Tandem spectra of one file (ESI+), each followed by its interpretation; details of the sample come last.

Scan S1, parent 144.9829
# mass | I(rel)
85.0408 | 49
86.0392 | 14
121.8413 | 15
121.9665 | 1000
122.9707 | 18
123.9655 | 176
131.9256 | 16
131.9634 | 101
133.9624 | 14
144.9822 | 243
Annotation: Likely inorganic or metal-containing ion. Estimated probability 0.80. Retention time: 9.8 min.

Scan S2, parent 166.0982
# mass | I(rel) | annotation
95.0622 | 72 | 
107.0627 | 45 | 
120.0819 | 172 | 
124.0432 | 51 | 
124.0878 | 828 | C6H10N3+ (loss of C2H2O)
125.0673 | 49 | 
125.0906 | 190 | 
126.0843 | 49 | 
138.0897 | 49 | 
166.0979 | 1000 | precursor
Annotation: Likely formula C8H11N3O ([M+H]+, ion C8H12N3O+). This scan alone may not settle the call. Estimated probability 0.92. Retention time: 9.8 min.
Structure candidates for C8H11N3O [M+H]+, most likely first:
  N-(2,5-dimethylpyrimidin-4-yl)acetamide, CC(=O)Nc1nc(C)ncc1C (in silico): 0.07
  N-(4,6-dimethylpyrimidin-2-yl)acetamide, CC(=O)Nc1nc(C)cc(C)n1: 0.03
  not listed: 0.90

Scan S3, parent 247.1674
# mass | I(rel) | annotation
107.0590 | 87 | 
110.0780 | 114 | 
120.0782 | 81 | 
124.0868 | 1000 | C6H10N3+
125.0885 | 99 | 
137.9823 | 81 | 
148.0886 | 132 | 
172.1156 | 123 | 
177.1354 | 90 | 
188.1196 | 123 | C11H14N3+ (loss of CH5N3)
Annotation: Tentative composition C12H19N6+. This scan alone may not settle the call. Estimated probability 0.90. Retention time: 9.8 min.

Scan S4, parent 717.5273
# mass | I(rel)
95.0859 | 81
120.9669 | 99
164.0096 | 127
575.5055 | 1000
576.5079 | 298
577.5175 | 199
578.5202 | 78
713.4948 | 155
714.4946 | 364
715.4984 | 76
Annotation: Small ions: 95.0859 C7H11+. Retention time: 9.9 min.

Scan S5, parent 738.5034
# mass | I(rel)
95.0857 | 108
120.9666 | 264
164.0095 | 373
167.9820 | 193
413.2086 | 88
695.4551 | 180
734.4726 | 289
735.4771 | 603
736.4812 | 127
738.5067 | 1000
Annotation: Ion formula C39H74NNaO8P+; adduct and structure open. Retention time: 9.9 min.

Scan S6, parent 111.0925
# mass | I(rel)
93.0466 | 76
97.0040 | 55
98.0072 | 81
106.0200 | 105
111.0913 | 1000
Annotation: Ion formula C6H11N2+; adduct and structure open. This scan alone may not settle the call. Retention time: 10.0 min.

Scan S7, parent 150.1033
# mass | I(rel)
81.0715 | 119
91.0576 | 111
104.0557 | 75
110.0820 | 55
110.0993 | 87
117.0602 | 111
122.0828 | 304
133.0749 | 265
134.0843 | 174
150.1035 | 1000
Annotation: Tentative composition C8H12N3+. This scan alone may not settle the call. Retention time: 10.0 min.

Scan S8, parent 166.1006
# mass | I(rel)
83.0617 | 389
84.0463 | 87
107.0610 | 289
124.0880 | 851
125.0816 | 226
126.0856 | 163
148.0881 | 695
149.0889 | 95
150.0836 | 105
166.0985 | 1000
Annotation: Unknown. Retention time: 10.0 min.

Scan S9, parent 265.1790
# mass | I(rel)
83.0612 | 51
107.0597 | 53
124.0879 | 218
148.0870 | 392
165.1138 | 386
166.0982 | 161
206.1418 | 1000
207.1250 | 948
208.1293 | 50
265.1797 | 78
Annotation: Unknown. Retention time: 10.0 min.

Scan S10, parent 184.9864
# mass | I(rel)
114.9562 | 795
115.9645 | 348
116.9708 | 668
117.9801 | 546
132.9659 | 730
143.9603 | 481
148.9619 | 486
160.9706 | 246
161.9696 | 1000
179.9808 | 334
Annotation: Likely inorganic or metal-containing ion. Estimated probability 0.80. Retention time: 10.1 min.

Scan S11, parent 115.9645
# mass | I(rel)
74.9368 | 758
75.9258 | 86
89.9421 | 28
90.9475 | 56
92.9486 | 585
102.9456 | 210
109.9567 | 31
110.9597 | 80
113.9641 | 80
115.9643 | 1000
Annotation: Likely inorganic or metal-containing ion. Estimated probability 0.80. Retention time: 10.1 min.

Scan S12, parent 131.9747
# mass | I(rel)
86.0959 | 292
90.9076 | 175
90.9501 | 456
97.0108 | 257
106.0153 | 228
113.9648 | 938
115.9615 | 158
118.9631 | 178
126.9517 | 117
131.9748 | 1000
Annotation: Likely inorganic or metal-containing ion. Estimated probability 0.80. Retention time: 10.1 min.

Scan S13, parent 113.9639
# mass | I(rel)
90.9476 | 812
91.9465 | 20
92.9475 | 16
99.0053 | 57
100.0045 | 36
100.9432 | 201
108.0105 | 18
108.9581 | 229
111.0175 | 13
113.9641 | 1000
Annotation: Likely inorganic or metal-containing ion. Estimated probability 0.80. Retention time: 10.1 min.

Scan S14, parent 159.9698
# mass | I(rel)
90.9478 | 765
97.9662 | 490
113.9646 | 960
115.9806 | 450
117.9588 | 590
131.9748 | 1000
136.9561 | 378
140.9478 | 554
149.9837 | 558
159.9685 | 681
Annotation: Tentative composition C4H2NO4S+. This scan alone may not settle the call. Much of the strong signal is not assigned to this ion. Retention time: 10.1 min.

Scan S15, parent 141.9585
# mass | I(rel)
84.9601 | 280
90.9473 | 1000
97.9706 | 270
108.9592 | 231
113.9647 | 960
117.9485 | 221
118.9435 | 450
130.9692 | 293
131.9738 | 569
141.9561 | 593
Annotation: Likely inorganic or metal-containing ion. Estimated probability 0.80. Retention time: 10.2 min.

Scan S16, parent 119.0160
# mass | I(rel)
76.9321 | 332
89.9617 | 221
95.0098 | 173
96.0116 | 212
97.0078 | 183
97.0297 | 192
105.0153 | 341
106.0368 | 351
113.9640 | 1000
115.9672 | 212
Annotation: Likely inorganic or metal-containing ion. This scan alone may not settle the call. Estimated probability 0.54. Retention time: 10.2 min.

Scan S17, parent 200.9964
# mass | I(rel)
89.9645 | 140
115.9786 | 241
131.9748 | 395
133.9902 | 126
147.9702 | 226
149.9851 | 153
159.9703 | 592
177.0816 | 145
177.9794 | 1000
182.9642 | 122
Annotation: Likely inorganic or metal-containing ion. Estimated probability 0.80. Retention time: 10.2 min.

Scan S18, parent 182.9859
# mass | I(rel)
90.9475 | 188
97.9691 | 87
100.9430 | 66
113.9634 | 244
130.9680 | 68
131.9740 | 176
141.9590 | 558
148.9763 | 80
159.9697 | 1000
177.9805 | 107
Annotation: Likely inorganic or metal-containing ion. Estimated probability 0.80. Retention time: 10.3 min.

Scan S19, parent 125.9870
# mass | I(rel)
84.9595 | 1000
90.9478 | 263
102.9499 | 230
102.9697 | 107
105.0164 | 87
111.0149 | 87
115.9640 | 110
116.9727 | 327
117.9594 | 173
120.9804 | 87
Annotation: Likely inorganic or metal-containing ion. Estimated probability 0.80. Retention time: 10.3 min.

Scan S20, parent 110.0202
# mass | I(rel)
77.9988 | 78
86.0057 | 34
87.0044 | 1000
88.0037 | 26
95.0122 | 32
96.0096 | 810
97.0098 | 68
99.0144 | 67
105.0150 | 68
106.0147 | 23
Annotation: Reads as magnesium adduct ion (MgC2H7O2Na+). This scan alone may not settle the call. Estimated probability 0.78. Retention time: 10.4 min.

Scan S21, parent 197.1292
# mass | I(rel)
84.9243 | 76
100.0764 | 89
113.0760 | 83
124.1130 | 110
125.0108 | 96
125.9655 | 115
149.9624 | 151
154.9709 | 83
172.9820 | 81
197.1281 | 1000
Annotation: Tentative composition C10H17N2O2+. Retention time: 10.4 min.

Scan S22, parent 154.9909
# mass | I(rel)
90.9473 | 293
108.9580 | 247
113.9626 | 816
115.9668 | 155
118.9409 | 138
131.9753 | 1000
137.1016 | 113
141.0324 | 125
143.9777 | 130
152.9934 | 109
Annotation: Likely inorganic or metal-containing ion. Estimated probability 0.80. Retention time: 10.4 min.

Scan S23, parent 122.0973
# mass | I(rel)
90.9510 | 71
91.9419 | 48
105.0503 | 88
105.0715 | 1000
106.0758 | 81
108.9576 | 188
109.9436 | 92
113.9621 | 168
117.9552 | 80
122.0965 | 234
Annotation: Ion formula C8H12N+; adduct and structure open. This scan alone may not settle the call. Retention time: 10.5 min.

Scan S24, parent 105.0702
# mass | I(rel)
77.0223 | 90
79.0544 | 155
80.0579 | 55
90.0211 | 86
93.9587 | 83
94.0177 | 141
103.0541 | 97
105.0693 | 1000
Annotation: Ion formula C8H9+; adduct and structure open. Retention time: 10.5 min.

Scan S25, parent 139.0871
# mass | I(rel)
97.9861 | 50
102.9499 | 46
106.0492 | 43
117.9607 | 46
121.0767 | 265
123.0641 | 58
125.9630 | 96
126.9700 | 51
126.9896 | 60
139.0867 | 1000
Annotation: Likely formula C7H10N2O ([M+H]+, ion C7H11N2O+). Retention time: 10.5 min.

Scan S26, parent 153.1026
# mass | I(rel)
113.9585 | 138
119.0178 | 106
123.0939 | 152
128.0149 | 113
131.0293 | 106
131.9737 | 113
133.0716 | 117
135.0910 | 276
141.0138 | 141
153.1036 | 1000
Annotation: Tentative composition C8H13N2O+. Retention time: 10.5 min.

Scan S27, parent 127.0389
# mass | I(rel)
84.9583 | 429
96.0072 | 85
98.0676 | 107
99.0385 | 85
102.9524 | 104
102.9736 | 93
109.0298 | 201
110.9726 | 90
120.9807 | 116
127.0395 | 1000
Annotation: Tentative composition C6H7O3+. This scan alone may not settle the call. Retention time: 10.6 min.

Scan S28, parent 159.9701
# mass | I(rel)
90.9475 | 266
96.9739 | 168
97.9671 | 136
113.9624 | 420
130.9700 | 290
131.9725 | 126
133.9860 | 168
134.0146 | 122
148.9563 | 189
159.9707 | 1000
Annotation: Tentative composition C4H2NO4S+. This spectrum alone may not be enough to confirm it. Retention time: 10.6 min.

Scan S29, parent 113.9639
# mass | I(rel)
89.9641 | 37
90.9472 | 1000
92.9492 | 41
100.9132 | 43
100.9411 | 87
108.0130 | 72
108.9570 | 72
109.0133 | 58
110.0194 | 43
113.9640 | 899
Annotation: Likely inorganic or metal-containing ion. Estimated probability 0.80. Retention time: 10.7 min.

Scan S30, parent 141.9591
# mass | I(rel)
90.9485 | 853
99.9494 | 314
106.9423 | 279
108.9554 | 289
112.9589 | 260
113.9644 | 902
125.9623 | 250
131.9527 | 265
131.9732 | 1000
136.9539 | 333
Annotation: Likely inorganic or metal-containing ion. Estimated probability 0.80. Retention time: 10.7 min.

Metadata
Sample origin: Escherichia coli
MS platform: maXis 4G
Preparation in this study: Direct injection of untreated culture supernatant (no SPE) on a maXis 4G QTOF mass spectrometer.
Sample metadata: extract: untreated, no SPE; material: culture supernatant; setting: American Gut bloom isolates; method: direct injection, maXis 4G
Dataset: AMG Bloom Attack untreated supernatant
Keywords: bloom, bacteria, cultures
Repository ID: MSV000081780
